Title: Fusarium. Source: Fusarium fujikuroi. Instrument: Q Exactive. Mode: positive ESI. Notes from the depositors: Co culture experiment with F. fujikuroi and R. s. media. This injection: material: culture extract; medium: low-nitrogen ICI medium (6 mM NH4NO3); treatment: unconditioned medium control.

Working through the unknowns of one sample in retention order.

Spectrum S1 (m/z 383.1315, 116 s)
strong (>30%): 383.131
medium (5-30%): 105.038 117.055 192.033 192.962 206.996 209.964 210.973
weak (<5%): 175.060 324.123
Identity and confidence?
Tentative composition C16H24NaO9+. Another ion of the same compound would help confirm this.

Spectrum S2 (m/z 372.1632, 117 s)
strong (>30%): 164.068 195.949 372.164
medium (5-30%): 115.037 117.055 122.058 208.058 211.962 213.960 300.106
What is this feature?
Tentative composition C17H26NO8+. The call may need more than this one scan.

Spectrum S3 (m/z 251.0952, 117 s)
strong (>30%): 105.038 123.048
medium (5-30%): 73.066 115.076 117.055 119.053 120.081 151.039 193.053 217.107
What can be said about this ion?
Mass differences fit C6H10O4 to 105.038. Small ions: 117.055 C5H9O3+, 73.066 C4H9O+. Formula candidates: C10H19O5S+ (92% of fragment height). The first would be C10H18O5S as [M+H]+. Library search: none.

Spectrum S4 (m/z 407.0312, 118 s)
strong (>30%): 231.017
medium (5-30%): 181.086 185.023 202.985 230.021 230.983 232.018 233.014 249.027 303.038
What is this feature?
Formula candidates: C14H16ClN2O8S+ (97% of fragment height). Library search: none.

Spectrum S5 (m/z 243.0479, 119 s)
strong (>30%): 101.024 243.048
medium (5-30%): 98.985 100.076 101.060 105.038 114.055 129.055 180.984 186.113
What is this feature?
Small ions: 101.060 C5H9O2+, 101.024 C4H5O3+. No formula scored well. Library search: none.

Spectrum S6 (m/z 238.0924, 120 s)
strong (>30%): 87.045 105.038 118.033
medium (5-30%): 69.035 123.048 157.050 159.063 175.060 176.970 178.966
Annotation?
Small ions: 87.045 C4H7O2+, 69.035 C4H5O+. Formula candidates: C9H20NO2S2+ (56% of fragment height). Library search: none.

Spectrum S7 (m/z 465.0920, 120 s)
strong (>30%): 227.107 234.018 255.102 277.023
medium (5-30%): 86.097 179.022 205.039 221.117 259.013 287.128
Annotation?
Small ions: 86.097 C5H12N+. No formula scored well. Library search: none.

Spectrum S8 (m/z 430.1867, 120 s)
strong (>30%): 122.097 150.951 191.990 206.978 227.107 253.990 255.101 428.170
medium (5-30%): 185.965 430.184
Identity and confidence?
Mass differences fit C8H13NO5 to 227.107. Small ions: 122.097 C8H12N+. No formula scored well. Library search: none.

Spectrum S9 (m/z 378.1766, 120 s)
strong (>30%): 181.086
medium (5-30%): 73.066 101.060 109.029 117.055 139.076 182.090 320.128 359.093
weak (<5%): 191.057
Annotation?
Assigned ions: 181.086 C10H13O3+, 139.076 C8H11O2+, 101.060 C5H9O2+. Likely formula C16H24O9 ([M+NH4]+, ion C16H28NO9+).

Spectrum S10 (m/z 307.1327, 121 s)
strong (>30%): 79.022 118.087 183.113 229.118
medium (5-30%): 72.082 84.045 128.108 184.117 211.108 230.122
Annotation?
Small ions: 118.087 C5H12NO2+, 84.045 C4H6NO+, 72.082 C4H10N+. Formula candidates: C12H23N2O5S+ (100% of fragment height). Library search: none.

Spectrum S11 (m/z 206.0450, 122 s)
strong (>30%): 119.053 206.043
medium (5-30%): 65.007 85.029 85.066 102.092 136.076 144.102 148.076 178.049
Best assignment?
Small ions: 85.029 C4H5O2+. No formula scored well. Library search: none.

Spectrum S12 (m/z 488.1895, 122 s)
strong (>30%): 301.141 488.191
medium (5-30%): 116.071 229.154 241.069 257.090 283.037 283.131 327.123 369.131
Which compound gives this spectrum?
Small ions: 116.071 C5H10NO2+. No formula scored well. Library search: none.

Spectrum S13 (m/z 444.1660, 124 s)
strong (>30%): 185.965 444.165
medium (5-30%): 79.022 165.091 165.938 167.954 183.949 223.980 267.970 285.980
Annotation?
No formula scored well. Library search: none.

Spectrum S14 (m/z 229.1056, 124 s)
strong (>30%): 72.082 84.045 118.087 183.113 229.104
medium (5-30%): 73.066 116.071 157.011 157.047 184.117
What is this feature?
Small ions: 118.087 C5H12NO2+, 84.045 C4H6NO+, 73.066 C4H9O+, 72.082 C4H10N+. No formula scored well. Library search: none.

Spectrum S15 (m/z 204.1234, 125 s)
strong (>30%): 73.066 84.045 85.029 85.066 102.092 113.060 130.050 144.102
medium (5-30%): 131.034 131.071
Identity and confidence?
Mass differences fit C2H4O2 to 144.102, C3H9NO2 to 113.060. Tentative composition C9H18NO4+. This scan alone may not settle the call.

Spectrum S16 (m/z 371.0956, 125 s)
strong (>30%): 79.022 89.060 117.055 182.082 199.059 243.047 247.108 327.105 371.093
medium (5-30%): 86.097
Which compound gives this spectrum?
Mass differences fit CO2 to 327.105. Small ions: 117.055 C5H9O3+, 89.060 C4H9O2+, 86.097 C5H12N+. No formula scored well. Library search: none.

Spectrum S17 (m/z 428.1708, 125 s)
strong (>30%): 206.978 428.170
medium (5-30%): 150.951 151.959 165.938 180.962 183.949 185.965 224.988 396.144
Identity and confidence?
No formula scored well. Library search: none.

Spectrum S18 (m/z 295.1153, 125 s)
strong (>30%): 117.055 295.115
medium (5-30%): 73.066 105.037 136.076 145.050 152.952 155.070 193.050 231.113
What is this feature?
Small ions: 117.055 C5H9O3+, 73.066 C4H9O+. No formula scored well. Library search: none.

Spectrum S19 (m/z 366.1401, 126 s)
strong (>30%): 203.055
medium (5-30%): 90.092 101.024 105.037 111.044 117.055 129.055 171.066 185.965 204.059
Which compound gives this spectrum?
Tentative composition C14H24NO10+. Another ion of the same compound would help confirm this.

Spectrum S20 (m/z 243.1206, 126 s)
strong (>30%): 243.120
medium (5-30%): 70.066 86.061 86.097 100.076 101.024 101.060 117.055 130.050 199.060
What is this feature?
Small ions: 117.055 C5H9O3+, 101.060 C5H9O2+, 100.076 C5H10NO+, 86.097 C5H12N+, 86.061 C4H8NO+. No formula scored well. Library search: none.

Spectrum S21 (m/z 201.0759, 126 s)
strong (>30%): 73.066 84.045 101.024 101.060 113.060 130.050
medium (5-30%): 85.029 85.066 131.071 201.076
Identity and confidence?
The ion is C9H13O5+. Another ion of the same compound would help confirm this.

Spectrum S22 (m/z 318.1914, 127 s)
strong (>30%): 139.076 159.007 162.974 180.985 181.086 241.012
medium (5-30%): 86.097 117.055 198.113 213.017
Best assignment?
Small ions: 117.055 C5H9O3+, 86.097 C5H12N+. No formula scored well. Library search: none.

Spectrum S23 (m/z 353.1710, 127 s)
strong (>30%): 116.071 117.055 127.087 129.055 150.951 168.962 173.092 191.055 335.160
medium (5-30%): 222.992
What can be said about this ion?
Small ions: 173.092 C7H13N2O3+, 117.055 C5H9O3+, 116.071 C5H10NO2+. Formula candidates: C17H25N2O6+ (75% of fragment height). The first would be C17H24N2O6 as [M+H]+. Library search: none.

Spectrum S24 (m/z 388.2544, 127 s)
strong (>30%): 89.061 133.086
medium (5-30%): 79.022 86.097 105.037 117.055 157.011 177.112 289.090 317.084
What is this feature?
[M+NH4]+ of C16H34O9, probably Octaethylene glycol, OCCOCCOCCOCCOCCOCCOCCOCCO.
Candidates for C16H34O9 [M+NH4]+, with the chance of each: Octaethylene glycol, OCCOCCOCCOCCOCCOCCOCCOCCO (0.83); none of these (0.17)

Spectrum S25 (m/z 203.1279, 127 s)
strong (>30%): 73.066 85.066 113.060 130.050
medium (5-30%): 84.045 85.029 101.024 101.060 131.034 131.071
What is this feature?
Tentative composition C10H19O4+.

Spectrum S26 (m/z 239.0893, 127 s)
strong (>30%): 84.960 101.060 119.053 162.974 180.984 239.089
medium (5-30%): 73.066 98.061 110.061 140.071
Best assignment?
Small ions: 101.060 C5H9O2+, 98.061 C5H8NO+, 73.066 C4H9O+. No formula scored well. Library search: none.

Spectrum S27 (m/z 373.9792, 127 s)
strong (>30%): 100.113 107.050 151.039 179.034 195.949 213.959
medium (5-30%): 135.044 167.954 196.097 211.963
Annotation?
Small ions: 107.050 C7H7O+, 100.113 C6H14N+. No formula scored well. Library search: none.

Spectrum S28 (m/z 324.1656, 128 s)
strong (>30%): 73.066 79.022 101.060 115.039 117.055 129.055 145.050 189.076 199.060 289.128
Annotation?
Likely formula C13H22O8 ([M+NH4]+, ion C13H26NO8+).

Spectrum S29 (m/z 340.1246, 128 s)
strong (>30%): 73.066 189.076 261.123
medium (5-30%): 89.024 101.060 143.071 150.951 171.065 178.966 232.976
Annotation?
Small ions: 101.060 C5H9O2+, 89.024 C3H5O3+, 73.066 C4H9O+. Formula candidates: C13H26NO5S2+ (74% of fragment height). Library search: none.

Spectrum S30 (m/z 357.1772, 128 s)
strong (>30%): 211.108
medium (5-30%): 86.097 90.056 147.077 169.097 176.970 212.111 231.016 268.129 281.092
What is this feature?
Small ions: 147.077 C5H11N2O3+, 90.056 C3H8NO2+, 86.097 C5H12N+. Formula candidates: C15H25N4O6+ (66% of fragment height); C13H30N2O7P+ (61% of fragment height). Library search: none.

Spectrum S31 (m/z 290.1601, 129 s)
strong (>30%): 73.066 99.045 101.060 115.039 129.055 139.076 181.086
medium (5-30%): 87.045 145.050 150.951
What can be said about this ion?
Small ions: 115.039 C5H7O3+, 101.060 C5H9O2+, 99.045 C5H7O2+, 87.045 C4H7O2+, 73.066 C4H9O+. Formula candidates: C13H24NO6+ (88% of fragment height). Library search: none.

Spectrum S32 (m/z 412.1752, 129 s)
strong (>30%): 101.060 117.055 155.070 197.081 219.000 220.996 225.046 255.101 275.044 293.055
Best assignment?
Small ions: 117.055 C5H9O3+, 101.060 C5H9O2+. No formula scored well. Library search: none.

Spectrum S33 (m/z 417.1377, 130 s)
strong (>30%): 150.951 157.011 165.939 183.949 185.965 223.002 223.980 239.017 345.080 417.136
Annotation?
No formula scored well. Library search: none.

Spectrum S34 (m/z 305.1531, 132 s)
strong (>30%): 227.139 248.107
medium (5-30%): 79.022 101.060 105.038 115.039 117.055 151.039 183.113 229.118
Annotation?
Small ions: 117.055 C5H9O3+, 115.039 C5H7O3+, 101.060 C5H9O2+. No formula scored well. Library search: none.
